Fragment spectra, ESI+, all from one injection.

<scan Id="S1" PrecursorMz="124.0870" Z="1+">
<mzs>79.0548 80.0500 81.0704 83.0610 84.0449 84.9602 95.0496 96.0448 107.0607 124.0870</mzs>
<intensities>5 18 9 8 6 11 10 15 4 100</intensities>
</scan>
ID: Ion formula C6H10N3+; adduct and structure open. tR 164 s.

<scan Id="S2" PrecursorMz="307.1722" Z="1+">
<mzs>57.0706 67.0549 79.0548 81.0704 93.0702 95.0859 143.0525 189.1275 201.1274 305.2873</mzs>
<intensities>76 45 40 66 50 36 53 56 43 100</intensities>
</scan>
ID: Low-mass fragments fit 95.0859 C7H11+, 93.0702 C7H9+, 81.0704 C6H9+, 79.0548 C6H7+, 67.0549 C5H7+, 57.0706 C4H9+. Formula: undetermined. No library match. tR 165 s.

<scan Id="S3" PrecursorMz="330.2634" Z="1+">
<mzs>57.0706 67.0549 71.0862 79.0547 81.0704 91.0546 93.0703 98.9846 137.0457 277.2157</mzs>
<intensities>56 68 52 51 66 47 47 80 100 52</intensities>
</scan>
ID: Ion formula C18H36NO4+; adduct and structure open. (p = 0.99). tR 165 s.
Fragment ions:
93.0703 = C7H9+
91.0546 = C7H7+
81.0704 = C6H9+
79.0547 = C6H7+
71.0862 = C5H11+
67.0549 = C5H7+
57.0706 = C4H9+

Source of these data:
MS platform: Q Exactive
Study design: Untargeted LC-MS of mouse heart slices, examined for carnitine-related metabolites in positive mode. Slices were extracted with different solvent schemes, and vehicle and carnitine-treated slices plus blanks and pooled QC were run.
Run type: pooled QC
Method: C8 column, positive mode, Q Exactive
Data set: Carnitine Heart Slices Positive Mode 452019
